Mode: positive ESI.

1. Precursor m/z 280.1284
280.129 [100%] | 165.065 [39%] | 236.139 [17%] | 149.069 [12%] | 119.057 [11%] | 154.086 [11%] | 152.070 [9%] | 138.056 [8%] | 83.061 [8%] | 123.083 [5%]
Tentatively Gly-Gly-Phe, NCC(=O)NCC(=O)NC(Cc1ccccc1)C(=O)O or a related isomer (C13H17N3O4, [M+H]+). Class: Carboxylic acids and derivatives. This scan alone may not settle the call. Observed at 2.3 min.
Chance of each structure for C13H17N3O4 [M+H]+: Gly-Gly-Phe, NCC(=O)NCC(=O)NC(Cc1ccccc1)C(=O)O 0.70; not listed 0.30
Fragment ions: 83.061: C4H7N2+; 152.070: C8H10NO2+; 154.086: C8H12NO2+; 165.065: C8H9N2O2+; 236.139: C12H18N3O2+ (loss of CO2); 280.129: C13H18N3O4+ (precursor)

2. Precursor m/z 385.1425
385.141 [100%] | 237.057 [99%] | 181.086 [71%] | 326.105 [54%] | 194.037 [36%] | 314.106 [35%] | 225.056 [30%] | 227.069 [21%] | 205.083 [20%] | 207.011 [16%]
Best ion formula, uncertain: C17H25N2O6S+. Observed at 2.2 min.
Fragment ions: 181.086: C10H13O3+; 205.083: C12H13O3+; 207.011: C10H7O3S+; 225.056: C11H13O3S+; 237.057: C12H13O3S+; 326.105: C15H20NO5S+ (loss of C2H5NO); 385.141: C17H25N2O6S+ (precursor)

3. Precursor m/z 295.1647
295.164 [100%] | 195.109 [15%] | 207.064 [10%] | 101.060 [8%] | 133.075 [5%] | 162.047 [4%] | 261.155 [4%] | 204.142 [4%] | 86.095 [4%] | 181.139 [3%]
Ion formula C15H23N2O4+; adduct and structure open. This scan alone may not settle the call. Observed at 2.3 min.

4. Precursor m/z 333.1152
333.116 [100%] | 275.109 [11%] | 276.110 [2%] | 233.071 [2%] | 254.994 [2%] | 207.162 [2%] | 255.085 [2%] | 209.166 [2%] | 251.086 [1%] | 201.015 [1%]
Best ion formula, uncertain: C12H22NaO9+. This scan alone may not settle the call. Observed at 2.2 min.
Fragment ions: 255.085: C12H15O6+ (loss of H7NaO3); 333.116: C12H22NaO9+ (precursor)

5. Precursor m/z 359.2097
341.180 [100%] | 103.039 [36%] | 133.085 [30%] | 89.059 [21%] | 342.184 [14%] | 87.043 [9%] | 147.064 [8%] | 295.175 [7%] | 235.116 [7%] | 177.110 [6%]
Probably not a sample metabolite as such: magnesium adduct ion, MgC17H35O4S+. Observed at 2.4 min.

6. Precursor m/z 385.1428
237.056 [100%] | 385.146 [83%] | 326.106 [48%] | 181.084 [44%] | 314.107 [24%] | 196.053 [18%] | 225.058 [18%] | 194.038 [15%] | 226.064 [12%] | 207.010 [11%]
Candidate ion formulas, none certain: C17H25N2O6S+ (97% of fragment height). Observed at 2.2 min.

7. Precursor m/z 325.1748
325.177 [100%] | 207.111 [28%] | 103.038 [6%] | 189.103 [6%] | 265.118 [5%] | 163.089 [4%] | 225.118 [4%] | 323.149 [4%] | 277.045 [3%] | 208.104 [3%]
Likely formula C16H24N2O5 ([M+H]+, ion C16H25N2O5+). This scan alone may not settle the call. Observed at 2.2 min.
Fragment ions: 103.038: C4H7O3+; 189.103: C11H13N2O+; 207.111: C11H15N2O2+; 265.118: C13H17N2O4+ (loss of C3H8O); 325.177: C16H25N2O5+ (precursor)

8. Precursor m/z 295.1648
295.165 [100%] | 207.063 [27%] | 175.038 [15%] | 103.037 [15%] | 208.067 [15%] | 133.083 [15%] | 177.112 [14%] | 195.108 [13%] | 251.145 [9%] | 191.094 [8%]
Ion formula C15H23N2O4+; adduct and structure open. This scan alone may not settle the call. Observed at 2.2 min.

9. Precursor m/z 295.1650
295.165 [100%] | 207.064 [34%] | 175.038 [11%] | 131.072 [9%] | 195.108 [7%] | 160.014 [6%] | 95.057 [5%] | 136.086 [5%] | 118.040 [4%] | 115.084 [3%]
Likely formula C15H22N2O4 ([M+H]+, ion C15H23N2O4+). Observed at 2.2 min.
Chance of each structure for C15H22N2O4 [M+H]+: Sinapoylputrescine, COc1cc(C=CC(=O)NCCCCN)cc(OC)c1O 0.43; COc1cc(O)cc(OC)c1C=CC(=O)NCCCCN 0.05; COc1cc(C=CC(=O)NCCCCN)cc(O)c1OC (in silico) 0.03; not listed 0.49
Fragment ions: 115.084: C5H11N2O+; 207.064: C11H11O4+ (loss of C4H12N2); 295.165: C15H23N2O4+ (precursor)

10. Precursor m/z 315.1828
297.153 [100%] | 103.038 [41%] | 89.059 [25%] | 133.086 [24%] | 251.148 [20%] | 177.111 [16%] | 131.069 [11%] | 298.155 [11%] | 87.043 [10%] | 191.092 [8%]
Probably not a sample metabolite as such: magnesium adduct ion, MgC15H31O3S+. Observed at 2.2 min.

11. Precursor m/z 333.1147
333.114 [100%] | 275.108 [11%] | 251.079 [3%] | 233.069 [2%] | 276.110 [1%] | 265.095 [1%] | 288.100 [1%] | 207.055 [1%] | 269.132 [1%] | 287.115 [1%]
Best ion formula, uncertain: C12H22NaO9+. This scan alone may not settle the call. Observed at 2.2 min.

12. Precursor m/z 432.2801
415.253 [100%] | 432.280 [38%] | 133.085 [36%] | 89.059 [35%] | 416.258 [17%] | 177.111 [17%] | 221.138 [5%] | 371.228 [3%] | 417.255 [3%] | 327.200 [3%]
[M+NH4]+ of C18H38O10, probably Nonaethylene glycol, OCCOCCOCCOCCOCCOCCOCCOCCOCCO. Class: Organooxygen compounds. Observed at 2.6 min.
Chance of each structure for C18H38O10 [M+NH4]+: Nonaethylene glycol, OCCOCCOCCOCCOCCOCCOCCOCCOCCO 0.87; not listed 0.13
Fragment ions: 89.059: C4H9O2+ from *CCOCCO; 133.085: C6H13O3+ from *CCOCCOCCO; 177.111: C8H17O4+ from *CCOCCOCCOCCO; 221.138: C10H21O5+ from *CCOCCOCCOCCOCCO; 415.253: C18H39O10+ (loss of NH3); 432.280: C18H42NO10+ (precursor)

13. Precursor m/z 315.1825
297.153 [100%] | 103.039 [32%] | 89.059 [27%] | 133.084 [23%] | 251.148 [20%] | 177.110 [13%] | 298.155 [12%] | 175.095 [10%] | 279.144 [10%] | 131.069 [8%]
Probably not a sample metabolite as such: magnesium adduct ion, MgC15H31O3S+. Observed at 2.2 min.

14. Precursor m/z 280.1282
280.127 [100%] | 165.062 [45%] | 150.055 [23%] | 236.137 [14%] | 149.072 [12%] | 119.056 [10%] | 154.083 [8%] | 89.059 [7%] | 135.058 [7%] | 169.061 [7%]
Ion formula C13H18N3O4+; adduct and structure open. This scan alone may not settle the call. Observed at 2.3 min.
Chance of each structure for C13H17N3O4 [M+H]+: Cc1ncc(CO)c(C=NN2CCCC2C(=O)O)c1O (in silico) 0.10; not listed 0.90
Fragment ions: 89.059: C4H9O2+; 150.055: C8H8NO2+; 154.083: C3H12N3O4+; 169.061: C7H9N2O3+; 236.137: C12H18N3O2+ (loss of CO2); 280.127: C13H18N3O4+ (precursor)

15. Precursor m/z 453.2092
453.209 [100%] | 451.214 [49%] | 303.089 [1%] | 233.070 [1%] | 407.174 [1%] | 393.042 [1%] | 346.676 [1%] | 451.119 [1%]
Ion formula C18H38KO10+; adduct and structure open. Another ion of the same compound would help confirm this. Observed at 2.6 min.

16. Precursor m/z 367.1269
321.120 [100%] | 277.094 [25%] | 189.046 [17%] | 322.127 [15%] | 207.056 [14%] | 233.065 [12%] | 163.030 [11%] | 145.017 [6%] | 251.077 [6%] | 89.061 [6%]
Likely formula C18H17F3N2O3 ([M+H]+, ion C18H18F3N2O3+). This scan alone may not settle the call. Observed at 2.2 min.
Chance of each structure for C18H17F3N2O3 [M+H]+: Ridogrel, O=C(O)CCCCON=C(c1cccnc1)c1cccc(C(F)(F)F)c1 0.25; not listed 0.75
Fragment ions: 251.077: C13H10F3N2+; 321.120: C17H16F3N2O+ (loss of CH2O2)

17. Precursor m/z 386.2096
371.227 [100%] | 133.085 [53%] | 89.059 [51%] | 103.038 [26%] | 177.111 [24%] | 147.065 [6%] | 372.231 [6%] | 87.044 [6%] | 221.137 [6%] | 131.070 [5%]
Probably not a sample metabolite as such: magnesium adduct ion, MgC13H34N2O9+. Observed at 2.5 min.

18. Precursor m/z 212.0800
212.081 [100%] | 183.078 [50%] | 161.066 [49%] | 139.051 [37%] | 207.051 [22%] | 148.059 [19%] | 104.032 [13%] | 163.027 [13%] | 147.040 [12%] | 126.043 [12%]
Best ion formula, uncertain: C12H10N3O+. This scan alone may not settle the call. Observed at 2.5 min.

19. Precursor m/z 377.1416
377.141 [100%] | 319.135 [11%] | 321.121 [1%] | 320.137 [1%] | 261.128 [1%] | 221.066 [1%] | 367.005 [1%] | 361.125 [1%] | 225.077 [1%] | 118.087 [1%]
Best ion formula, uncertain: C14H26NaO10+. This scan alone may not settle the call. Observed at 2.4 min.
Fragment ions: 221.066: C8H13O7+; 261.128: C10H22NaO6+; 377.141: C14H26NaO10+ (precursor)

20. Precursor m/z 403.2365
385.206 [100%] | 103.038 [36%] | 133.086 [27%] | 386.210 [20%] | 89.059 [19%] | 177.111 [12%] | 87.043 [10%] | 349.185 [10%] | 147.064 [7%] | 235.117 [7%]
Probably not a sample metabolite as such: magnesium adduct ion, MgC14H36N4O6Na+. Observed at 2.5 min.

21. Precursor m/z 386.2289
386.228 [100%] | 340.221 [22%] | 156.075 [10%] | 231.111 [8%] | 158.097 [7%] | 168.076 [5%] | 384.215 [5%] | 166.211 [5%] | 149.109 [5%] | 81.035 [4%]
Precursor loses CH2O2 to 340.221. Observed at 2.2 min.

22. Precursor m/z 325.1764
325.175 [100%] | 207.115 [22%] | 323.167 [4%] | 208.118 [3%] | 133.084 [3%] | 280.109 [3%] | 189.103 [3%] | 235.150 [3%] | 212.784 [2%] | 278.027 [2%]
Best ion formula, uncertain: C16H25N2O5+. This scan alone may not settle the call. Observed at 2.2 min.

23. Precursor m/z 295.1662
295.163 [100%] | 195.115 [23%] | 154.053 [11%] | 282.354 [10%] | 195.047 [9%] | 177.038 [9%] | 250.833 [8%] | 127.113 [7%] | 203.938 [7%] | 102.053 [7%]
Ion formula C15H23N2O4+; adduct and structure open. This scan alone may not settle the call. Observed at 2.3 min.

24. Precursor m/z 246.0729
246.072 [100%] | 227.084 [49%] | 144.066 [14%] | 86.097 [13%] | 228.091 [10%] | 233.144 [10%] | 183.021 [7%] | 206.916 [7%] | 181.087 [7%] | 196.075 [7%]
Ion formula C11H13NNaO4+; adduct and structure open. Another ion of the same compound would help confirm this. Observed at 2.4 min.

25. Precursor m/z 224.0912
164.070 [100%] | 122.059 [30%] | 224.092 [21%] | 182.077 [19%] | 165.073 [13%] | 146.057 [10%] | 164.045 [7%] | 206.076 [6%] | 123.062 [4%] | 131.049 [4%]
Best ion formula, uncertain: C11H14NO4+. This scan alone may not settle the call. Observed at 2.4 min.
Fragment ions: 122.059: C7H8NO+; 164.070: C9H10NO2+ (loss of C2H4O2); 224.092: C11H14NO4+ (precursor)

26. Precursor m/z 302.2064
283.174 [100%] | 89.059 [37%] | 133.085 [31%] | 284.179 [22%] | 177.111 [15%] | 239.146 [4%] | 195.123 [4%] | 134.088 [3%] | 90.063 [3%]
Probably not a sample metabolite as such: magnesium adduct ion, MgC16H31O2Na+. Observed at 2.2 min.

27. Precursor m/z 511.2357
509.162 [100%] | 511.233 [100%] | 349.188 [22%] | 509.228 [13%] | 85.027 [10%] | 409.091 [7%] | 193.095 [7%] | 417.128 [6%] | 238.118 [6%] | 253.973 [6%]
Ion formula C20H40NaO13+; adduct and structure open. Another ion of the same compound would help confirm this. Observed at 2.3 min.

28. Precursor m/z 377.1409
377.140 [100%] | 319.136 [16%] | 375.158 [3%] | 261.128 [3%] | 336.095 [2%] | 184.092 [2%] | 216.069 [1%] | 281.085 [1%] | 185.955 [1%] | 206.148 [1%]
Best ion formula, uncertain: C14H26NaO10+. This scan alone may not settle the call. Observed at 2.4 min.
Fragment ions: 261.128: C10H22NaO6+; 377.140: C14H26NaO10+ (precursor)

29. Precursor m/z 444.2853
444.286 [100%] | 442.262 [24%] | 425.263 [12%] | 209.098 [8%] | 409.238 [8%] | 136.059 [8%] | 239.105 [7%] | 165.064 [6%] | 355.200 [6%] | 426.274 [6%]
Precursor loses H2O to 426.274. Observed at 2.3 min.

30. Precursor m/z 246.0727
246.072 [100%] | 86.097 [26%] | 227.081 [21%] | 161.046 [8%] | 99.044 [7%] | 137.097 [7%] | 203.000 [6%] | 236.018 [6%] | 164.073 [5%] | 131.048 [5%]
Best ion formula, uncertain: C11H13NNaO4+. Another ion of the same compound would help confirm this. Observed at 2.4 min.

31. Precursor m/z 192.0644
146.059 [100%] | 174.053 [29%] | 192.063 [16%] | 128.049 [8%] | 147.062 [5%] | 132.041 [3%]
[M+H]+ of C10H9NO3, probably (2-oxo-2,3-dihydro-1H-indol-3-yl)acetic acid, O=C(O)CC1C(O)=Nc2ccccc21. Class: Indoles and derivatives. Observed at 2.4 min.
Chance of each structure for C10H9NO3 [M+H]+: (2-oxo-2,3-dihydro-1H-indol-3-yl)acetic acid, O=C(O)CC1C(O)=Nc2ccccc21 0.78; 4-hydroxy-1,2-dihydroquinoline-2-carboxylic acid, O=C(O)C1C=C(O)c2ccccc2N1 0.03; not listed 0.19
Fragment ions: 128.049: C9H6N+ (loss of CH2O2 + H2O); 146.059: C9H8NO+ (loss of CH2O2); 174.053: C10H8NO2+ (loss of H2O); 192.063: C10H10NO3+ (precursor)

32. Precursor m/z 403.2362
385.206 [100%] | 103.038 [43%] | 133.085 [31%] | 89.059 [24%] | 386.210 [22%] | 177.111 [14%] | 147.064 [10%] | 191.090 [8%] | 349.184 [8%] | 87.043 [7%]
Probably not a sample metabolite as such: magnesium adduct ion, MgC14H36N4O6Na+. Observed at 2.5 min.

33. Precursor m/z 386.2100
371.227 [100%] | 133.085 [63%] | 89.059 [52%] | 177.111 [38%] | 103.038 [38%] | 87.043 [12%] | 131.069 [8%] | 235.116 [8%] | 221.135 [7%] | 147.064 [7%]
Probably not a sample metabolite as such: magnesium adduct ion, MgC13H34N2O9+. This scan alone may not settle the call. Observed at 2.5 min.

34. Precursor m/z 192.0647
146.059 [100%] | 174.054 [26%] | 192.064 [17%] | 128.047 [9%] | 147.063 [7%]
[M+H]+ of C10H9NO3, probably (2-oxo-2,3-dihydro-1H-indol-3-yl)acetic acid, O=C(O)CC1C(O)=Nc2ccccc21. Class: Indoles and derivatives. Observed at 2.5 min.
Chance of each structure for C10H9NO3 [M+H]+: (2-oxo-2,3-dihydro-1H-indol-3-yl)acetic acid, O=C(O)CC1C(O)=Nc2ccccc21 0.78; 4-hydroxy-1,2-dihydroquinoline-2-carboxylic acid, O=C(O)C1C=C(O)c2ccccc2N1 0.03; not listed 0.19
Fragment ions: 146.059: C9H8NO+ (loss of CH2O2); 174.054: C10H8NO2+ (loss of H2O); 192.064: C10H10NO3+ (precursor)

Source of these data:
Species: Homo sapiens
MS platform: maXis impact HD
Preparation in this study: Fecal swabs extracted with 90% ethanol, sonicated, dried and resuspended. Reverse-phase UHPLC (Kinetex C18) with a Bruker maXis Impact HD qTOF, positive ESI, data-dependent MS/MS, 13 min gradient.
Material: stool (fecal swab)
Extract: 90% ethanol-water
Method: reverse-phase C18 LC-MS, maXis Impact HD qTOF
Data set: American Gut Phase 1 - Metabolomics
